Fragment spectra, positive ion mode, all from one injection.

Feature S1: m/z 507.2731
dominant [> 70 %]: 507.2729 [C23H43N2O8S+ (precursor)],382.2588 [C21H36NO5+ (C2H7NO3S lost)]
major [30–70 %]: 203.1424 [C14H19O+],126.0225 [C2H8NO3S+]
minor [10–30 %]: 383.2623,381.2764 [C21H37N2O4+ (C2H6O4S lost)],323.1862 [C18H27O5+ (C5H16N2O3S lost)],221.1535 [C14H21O2+],185.1331 [C14H17+],175.1485 [C13H19+],137.0964 [C9H13O+],123.0809 [C8H11O+],119.0851 [C9H11+],85.0285 [C4H5O2+]
Result: Ion formula probably C23H43N2O8S+. Estimated probability 0.51. RT 4.1 min.

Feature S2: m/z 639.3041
dominant [> 70 %]: 345.1446 [C18H21N2O5+]
minor [10–30 %]: 602.0251,542.2503 [C28H36N3O8+ (C5H7NO lost)],346.1472
trace [≤ 10 %]: 622.0321,543.2509,538.2500,515.2178 [C30H31N2O6+ (C3H12N2O3 lost)],502.2304,470.2293 [C25H32N3O6+ (C8H11NO3 lost)],387.2443,353.1962 [C19H29O6+],173.0941,129.1010
Result: Ion formula probably C33H43N4O9+. Class: Tetrapyrroles and derivatives. Estimated probability 0.77. RT 4.1 min.

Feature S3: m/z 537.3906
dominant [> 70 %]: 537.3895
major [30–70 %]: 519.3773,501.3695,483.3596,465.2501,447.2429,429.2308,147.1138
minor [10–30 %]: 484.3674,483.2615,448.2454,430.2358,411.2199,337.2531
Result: Likely formula C30H52N2O6 ([M+H]+, ion C30H53N2O6+). RT 4.4 min.

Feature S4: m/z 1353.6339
dominant [> 70 %]: 247.0813 [C10H15O7+],169.0499 [C8H9O4+]
major [30–70 %]: 457.3673 [C30H49O3+],439.3577 [C30H47O2+],421.3470 [C30H45O+],187.0603 [C8H11O5+],163.0605 [C6H11O5+],109.0283 [C6H5O2+]
minor [10–30 %]: 615.3891,458.3727,440.3613,422.3511,379.1234 [C15H23O11+],127.0390 [C6H7O3+]
Result: Likely formula C63H100O31 ([M+H]+, ion C63H101O31+). Class: Organooxygen compounds. Estimated probability 0.89. RT 4.4 min.
Candidates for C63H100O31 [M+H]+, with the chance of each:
  CC(=O)OCC1OC(OC2C(O)COC(OC3C(O)C(C)(C)CC4C5=CCC6C7(C)CCC(OC8OC(C(=O)O)C(O)C(O)C8OC8OC(CO)C(O)C(O)C8OC8OC(CO)C(O)C(O)C8O)C(C)(CO)C7CCC6(C)C5(C)CCC43C)C2O)C(O)C(O)C1OC(C)=O (in silico) 7%
  CC(=O)OCC1OC(OC2C(O)COC(OC3C(O)C(C)(C)CC4C5=CCC6C7(C)CCC(OC8OC(C(=O)O)C(O)C(O)C8OC8OC(CO)C(O)C(O)C8OC8OC(CO)C(O)C(O)C8O)C(C)(CO)C7CCC6(C)C5(C)CCC43C)C2O)C(O)C(OC(C)=O)C1O (in silico) 5%
  something else 88%

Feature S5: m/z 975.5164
dominant [> 70 %]: 457.3698 [C30H49O3+],439.3558
major [30–70 %]: 458.3713,421.3461 [C30H45O+],163.0606 [C6H11O5+]
minor [10–30 %]: 615.3879 [C36H55O8+],440.3567,321.0809 [C12H17O10+],159.0298 [C6H7O5+],145.0495 [C6H9O4+],141.0188 [C6H5O4+]
trace [≤ 10 %]: 233.1874,189.1612,147.1164 [C11H15+]
Result: Likely formula C48H78O20 ([M+H]+, ion C48H79O20+). Estimated probability 0.93. RT 4.4 min.

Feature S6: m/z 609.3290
dominant [> 70 %]: 180.1017 [C10H14NO2+]
major [30–70 %]: 303.1712 [C17H23N2O3+]
minor [10–30 %]: 301.1549 [C17H21N2O3+]
trace [≤ 10 %]: 554.2456,525.1873,507.1714,484.2391,445.2264 [C31H29N2O+ (C2H16N2O6 lost)],427.2142,317.1502 [C17H21N2O4+],304.1736,182.0813 [C9H12NO3+],181.1033,164.0734
Result: Likely formula C33H44N4O7 ([M+H]+, ion C33H45N4O7+). Class: Tetrapyrroles and derivatives. Estimated probability 0.84. RT 4.6 min.
Candidates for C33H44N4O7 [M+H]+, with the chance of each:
  CCC1=C(C)C(Cc2[nH]c(Cc3[nH]c(CC4NC(=O)C(C)=C4CCO)c(C)c3CCC(=O)O)c(CCC(=O)O)c2C)NC1=O 30%
  CC=C1C(=O)NC(Cc2[nH]c(Cc3[nH]c(=CC4NC(=O)C(C)C4CC)c(=CO)c3CCC(=O)O)c(CCC(=O)O)c2C)C1C 4%
  CCC1C(=O)NC(Cc2[nH]c(Cc3[nH]c(C=C4NC(=O)C(C)C4CC)c(C)c3CCC(=O)O)c(CCC(=O)O)c2C)C1=CO 4%
  something else 62%

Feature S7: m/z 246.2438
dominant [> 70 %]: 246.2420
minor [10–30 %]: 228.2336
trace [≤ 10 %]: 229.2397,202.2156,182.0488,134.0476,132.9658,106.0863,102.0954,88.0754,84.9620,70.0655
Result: The ion is C14H32NO2+. RT 4.6 min.

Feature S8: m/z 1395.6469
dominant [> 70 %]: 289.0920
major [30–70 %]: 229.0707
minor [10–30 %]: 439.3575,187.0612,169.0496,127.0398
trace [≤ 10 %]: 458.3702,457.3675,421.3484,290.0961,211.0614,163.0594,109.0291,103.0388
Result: Low-mass fragments fit 127.0398 C6H7O3+, 109.0291 C6H5O2+, 103.0388 C4H7O3+. No formula scored well. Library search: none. RT 4.6 min.

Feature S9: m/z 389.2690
dominant [> 70 %]: 355.2633
major [30–70 %]: 371.2578 [C24H35O3+ (H2O lost)],353.2472 [C24H33O2+ (2 H2O lost)],335.2377 [C24H31O+ (3 H2O lost)],145.1004 [C11H13+]
minor [10–30 %]: 356.2664,354.2487,213.1628,211.1474,199.1454,185.1317,159.1181,147.1172 [C11H15+],133.1012 [C10H13+]
Result: The ion is C24H37O4+. Class: Steroids and steroid derivatives. Estimated probability 1.00. RT 4.6 min.

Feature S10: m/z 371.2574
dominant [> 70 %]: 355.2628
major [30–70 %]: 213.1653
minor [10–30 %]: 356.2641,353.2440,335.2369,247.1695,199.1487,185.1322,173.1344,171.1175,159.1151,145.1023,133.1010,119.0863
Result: The ion is C24H35O3+. RT 4.6 min.

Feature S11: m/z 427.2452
dominant [> 70 %]: 355.2623
minor [10–30 %]: 356.2668,337.2503 [C22H34NaO+ (C2H2O4 lost)],145.1013 [C11H13+]
trace [≤ 10 %]: 427.2467 [C24H36NaO5+ (precursor)],412.2252,373.2715,254.2030,247.1715,245.1555,241.1943,213.1645 [C16H21+],189.1664,173.1322 [C13H17+]
Result: Ion formula probably C24H36NaO5+. This scan alone may not settle the call. Estimated probability 0.82. RT 4.6 min.

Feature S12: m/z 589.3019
dominant [> 70 %]: 465.2246,464.2178 [C26H30N3O5+ (C7H11NO lost)]
major [30–70 %]: 466.2336 [C26H32N3O5+ (C7H9NO lost)]
minor [10–30 %]: 589.3011 [C33H41N4O6+ (precursor)],467.2351,421.2356 [C22H33N2O6+ (C11H8N2 lost)],406.2139 [C24H28N3O3+ (C9H13NO3 lost)],392.2016 [C28H26NO+ (C5H15N3O5 lost)],348.2078 [C22H26N3O+],346.1927 [C22H24N3O+],299.1373 [C14H21NO6+•]
trace [≤ 10 %]: 447.2178 [C28H31O5+ (C5H10N4O lost)],349.2156,333.1840
Result: Likely formula C33H40N4O6 ([M+H]+, ion C33H41N4O6+). Class: Tetrapyrroles and derivatives. Estimated probability 0.87. RT 4.7 min.
Candidates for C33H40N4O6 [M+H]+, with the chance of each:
  CC=C1C(=CC2=NC(=Cc3[nH]c(CC4NC(=O)C(CC)=C4C)c(C)c3CCC(=O)O)C(CCC(=O)O)=C2C)NC(=O)C1C (in silico) 13%
  something else 87%

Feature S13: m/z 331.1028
dominant [> 70 %]: 127.0390 [C6H7O3+]
major [30–70 %]: 109.0274
minor [10–30 %]: 169.0509,97.0277 [C5H5O2+]
trace [≤ 10 %]: 317.2274,227.1424,209.1333,199.1453,170.0565,149.0584,128.0434,110.0324,81.0334 [C5H5O+]
Result: Ion formula probably C14H19O9+. This scan alone may not settle the call. Estimated probability 0.78. RT 5.0 min.

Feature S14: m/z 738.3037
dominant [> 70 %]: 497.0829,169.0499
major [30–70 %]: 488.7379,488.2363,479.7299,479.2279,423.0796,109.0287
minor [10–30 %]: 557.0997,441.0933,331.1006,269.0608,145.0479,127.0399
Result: Low-mass fragments fit 169.0499 C8H9O4+, 109.0287 C6H5O2+. No formula scored well. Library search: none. RT 5.0 min.

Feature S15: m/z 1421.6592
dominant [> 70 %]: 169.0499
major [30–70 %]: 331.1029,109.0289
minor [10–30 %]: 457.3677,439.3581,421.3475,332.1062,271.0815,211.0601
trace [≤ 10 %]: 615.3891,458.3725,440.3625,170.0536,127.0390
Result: Low-mass fragments fit 169.0499 C8H9O4+, 127.0390 C6H7O3+, 109.0289 C6H5O2+. No formula scored well. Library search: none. RT 5.0 min.

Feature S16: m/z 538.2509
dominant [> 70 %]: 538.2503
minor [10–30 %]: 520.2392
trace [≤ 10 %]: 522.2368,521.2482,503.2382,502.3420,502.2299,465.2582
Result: Ion formula probably C30H34F2N3O4+. This scan alone may not settle the call. RT 5.1 min.

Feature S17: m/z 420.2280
dominant [> 70 %]: 295.1438 [C18H19N2O2+ (C7H11NO lost)]
major [30–70 %]: 166.0862 [C9H12NO2+]
minor [10–30 %]: 296.1481,130.0652 [C9H8N+]
trace [≤ 10 %]: 297.1501,280.1241,277.1353,180.1006,167.0901,164.0721
Result: Ion formula probably C25H30N3O3+. Estimated probability 0.61. RT 5.1 min.

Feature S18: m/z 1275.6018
dominant [> 70 %]: 169.0498 [C8H9O4+]
major [30–70 %]: 331.1023 [C14H19O9+],109.0283 [C6H5O2+]
minor [10–30 %]: 457.3687 [C30H49O3+],439.3575 [C30H47O2+],421.3462 [C30H45O+],271.0821 [C12H15O7+]
trace [≤ 10 %]: 440.3602,332.1062,211.0604 [C10H11O5+],170.0529,141.0180 [C6H5O4+],139.0402,127.0386 [C6H7O3+]
Result: [M+H]+ of C61H94O28; probably Soyasaponin Af, CC(=O)OCC1OC(OC2C(O)COC(OC3C(O)C(C)(C)CC4C5=CCC6C7(C)CCC(OC8OC(C(=O)O)C(O)C(O)C8OC8OC(CO)C(O)C(O)C8O)C(C)(CO)C7CCC6(C)C5(C)CCC43C)C2O)C(OC(C)=O)C(OC(C)=O)C1OC(C)=O or a near isomer. Class: Organooxygen compounds. Estimated probability 0.78. RT 5.1 min.
Candidates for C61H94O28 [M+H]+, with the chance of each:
  Soyasaponin Af, CC(=O)OCC1OC(OC2C(O)COC(OC3C(O)C(C)(C)CC4C5=CCC6C7(C)CCC(OC8OC(C(=O)O)C(O)C(O)C8OC8OC(CO)C(O)C(O)C8O)C(C)(CO)C7CCC6(C)C5(C)CCC43C)C2O)C(OC(C)=O)C(OC(C)=O)C1OC(C)=O 78%
  something else 22%

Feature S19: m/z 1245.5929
dominant [> 70 %]: 169.0498 [C8H9O4+]
major [30–70 %]: 331.1024 [C14H19O9+],109.0286 [C6H5O2+]
minor [10–30 %]: 457.3670 [C30H49O3+],439.3563 [C30H47O2+],271.0820 [C12H15O7+]
trace [≤ 10 %]: 458.3722,440.3610,422.3484,421.3457 [C30H45O+],332.1046,211.0599 [C10H11O5+],170.0528,127.0394 [C6H7O3+]
Result: Tentatively Soyasaponin Ah, CC(=O)OCC1OC(OC2C(O)COC(OC3C(O)C(C)(C)CC4C5=CCC6C7(C)CCC(OC8OC(C(=O)O)C(O)C(O)C8OC8OCC(O)C(O)C8O)C(C)(CO)C7CCC6(C)C5(C)CCC43C)C2O)C(OC(C)=O)C(OC(C)=O)C1OC(C)=O or a related isomer (C60H92O27, [M+H]+). Class: Prenol lipids. Estimated probability 0.69. RT 5.2 min.
Candidates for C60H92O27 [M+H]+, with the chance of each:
  Soyasaponin Ah, CC(=O)OCC1OC(OC2C(O)COC(OC3C(O)C(C)(C)CC4C5=CCC6C7(C)CCC(OC8OC(C(=O)O)C(O)C(O)C8OC8OCC(O)C(O)C8O)C(C)(CO)C7CCC6(C)C5(C)CCC43C)C2O)C(OC(C)=O)C(OC(C)=O)C1OC(C)=O 69%
  something else 31%

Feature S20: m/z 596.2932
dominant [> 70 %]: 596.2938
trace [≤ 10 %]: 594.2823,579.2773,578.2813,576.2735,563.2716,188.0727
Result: Ion formula probably C26H46NO14+. This scan alone may not settle the call. RT 5.2 min.

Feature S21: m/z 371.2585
dominant [> 70 %]: 371.2588 [C24H35O3+ (precursor)]
major [30–70 %]: 355.2637,353.2491 [C24H33O2+ (H2O lost)],185.1330 [C14H17+ (C10H18O3 lost)],147.1164 [C11H15+]
minor [10–30 %]: 247.1701 [C16H23O2+ (C8H12O lost)],229.1628,213.1666,211.1450,159.1162 [C12H15+],145.1006 [C11H13+],133.1009 [C10H13+],107.0846,105.0692 [C8H9+]
Result: Likely formula C24H38O5 ([M+H-2H2O]+, ion C24H35O3+). Class: Steroids and steroid derivatives. Estimated probability 0.84. RT 5.3 min.
Candidates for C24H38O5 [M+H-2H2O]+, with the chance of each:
  3-Dehydrocholic acid, CC(CCC(=O)O)C1CCC2C3C(O)CC4CC(=O)CCC4(C)C3CC(O)C12C 19%
  CC(CCC(=O)O)C1CCC2C3CCC4CC(O)CC(=O)C4(C)C3CC(O)C12C 5%
  something else 76%

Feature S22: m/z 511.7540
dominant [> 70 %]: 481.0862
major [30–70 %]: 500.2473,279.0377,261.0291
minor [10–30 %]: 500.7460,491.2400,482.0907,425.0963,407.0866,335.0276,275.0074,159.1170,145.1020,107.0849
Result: Low-mass fragments fit 159.1170 C12H15+, 145.1020 C11H13+. No formula scored well. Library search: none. RT 5.4 min.

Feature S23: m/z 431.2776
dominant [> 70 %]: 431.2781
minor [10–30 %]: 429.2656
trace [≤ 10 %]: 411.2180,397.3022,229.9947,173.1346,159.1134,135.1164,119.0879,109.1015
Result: The ion is C24H40NaO5+. This scan alone may not settle the call. RT 5.4 min.

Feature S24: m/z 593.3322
dominant [> 70 %]: 180.1018 [C10H14NO2+]
major [30–70 %]: 303.1704 [C17H23N2O3+]
minor [10–30 %]: 468.2501 [C26H34N3O5+ (C7H11NO lost)],304.1745,181.1051
trace [≤ 10 %]: 344.1695,343.1663 [C19H23N2O4+],305.1832,124.0756
Result: [M+H]+ of C33H44N4O6; best candidate, uncertain: Urobilinogen, CCC1=C(C)C(Cc2[nH]c(Cc3[nH]c(CC4NC(=O)C(C)=C4CC)c(C)c3CCC(=O)O)c(CCC(=O)O)c2C)NC1=O. Class: Tetrapyrroles and derivatives. Estimated probability 0.65. RT 5.5 min.
Candidates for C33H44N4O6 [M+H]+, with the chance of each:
  Urobilinogen, CCC1=C(C)C(Cc2[nH]c(Cc3[nH]c(CC4NC(=O)C(C)=C4CC)c(C)c3CCC(=O)O)c(CCC(=O)O)c2C)NC1=O 65%
  CCC1=C(C)C(Cc2[nH]c(Cc3[nH]c(CC4NC(=O)C(CC)=C4C)c(C)c3CCC(=O)O)c(CCC(=O)O)c2C)NC1=O 6%
  something else 29%

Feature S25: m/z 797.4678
dominant [> 70 %]: 423.3636 [C30H47O+]
major [30–70 %]: 441.3730 [C30H49O2+],141.0187 [C6H5O4+]
minor [10–30 %]: 442.3769,424.3643,355.2664,247.2086,219.1728,217.1930,203.1799 [C15H23+],177.0404 [C6H9O6+],163.0592,159.0294 [C6H7O5+],145.0490 [C6H9O4+]
Result: Tentatively Soyasaponin III, CC1(C)CC(O)C2(C)CCC3(C)C(=CCC4C5(C)CCC(OC6OC(C(=O)O)C(O)C(O)C6OC6OC(CO)C(O)C(O)C6O)C(C)(CO)C5CCC43C)C2C1 or a related isomer (C42H68O14, [M+H]+). This scan alone may not settle the call. Estimated probability 0.51. RT 5.5 min.
Candidates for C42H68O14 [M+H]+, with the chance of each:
  Soyasaponin III, CC1(C)CC(O)C2(C)CCC3(C)C(=CCC4C5(C)CCC(OC6OC(C(=O)O)C(O)C(O)C6OC6OC(CO)C(O)C(O)C6O)C(C)(CO)C5CCC43C)C2C1 26%
  something else 74%

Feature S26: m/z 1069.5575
dominant [> 70 %]: 423.3626 [C30H47O+]
major [30–70 %]: 145.0500 [C6H9O4+]
minor [10–30 %]: 567.4048,424.3661,405.3519 [C30H45+]
trace [≤ 10 %]: 599.3947 [C36H55O7+],581.3836,568.4065,441.3729 [C30H49O2+],406.3569,365.3207 [C27H41+],217.1962 [C16H25+],141.0184 [C6H5O4+],127.0389 [C6H7O3+]
Result: [M+H]+ of C54H84O21; probably Soyasaponin bg, CC1=C(O)C(=O)CC(OC2CC(C)(C)CC3C4=CCC5C6(C)CCC(OC7OC(C(=O)O)C(O)C(O)C7OC7OC(CO)C(O)C(O)C7OC7OC(C)C(O)C(O)C7O)C(C)(CO)C6CCC5(C)C4(C)CCC23C)O1 or a near isomer. Estimated probability 0.72. RT 5.6 min.
Candidates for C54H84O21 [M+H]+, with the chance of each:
  Soyasaponin bg, CC1=C(O)C(=O)CC(OC2CC(C)(C)CC3C4=CCC5C6(C)CCC(OC7OC(C(=O)O)C(O)C(O)C7OC7OC(CO)C(O)C(O)C7OC7OC(C)C(O)C(O)C7O)C(C)(CO)C6CCC5(C)C4(C)CCC23C)O1 72%
  something else 28%

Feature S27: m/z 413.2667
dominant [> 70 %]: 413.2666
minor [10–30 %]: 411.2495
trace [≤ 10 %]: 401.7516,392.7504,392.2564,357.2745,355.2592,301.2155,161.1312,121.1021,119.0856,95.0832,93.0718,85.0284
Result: Ion formula probably C24H38NaO4+. This scan alone may not settle the call. RT 5.8 min.

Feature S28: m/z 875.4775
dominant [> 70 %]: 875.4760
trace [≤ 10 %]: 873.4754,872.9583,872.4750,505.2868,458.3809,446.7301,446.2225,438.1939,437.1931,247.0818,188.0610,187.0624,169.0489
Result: The ion is C45H72NaO15+. Another ion of the same compound would help confirm this. RT 5.9 min.

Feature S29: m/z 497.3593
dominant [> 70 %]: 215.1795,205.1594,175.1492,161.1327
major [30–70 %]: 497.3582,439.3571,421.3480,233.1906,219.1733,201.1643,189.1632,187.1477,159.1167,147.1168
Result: Low-mass fragments fit 161.1327 C12H17+, 159.1167 C12H15+, 147.1168 C11H15+. No formula scored well. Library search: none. RT 5.9 min.

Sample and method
Source: Acinonyx jubatus
MS platform: maXis
Run details: health: healthy; material: feces
Title: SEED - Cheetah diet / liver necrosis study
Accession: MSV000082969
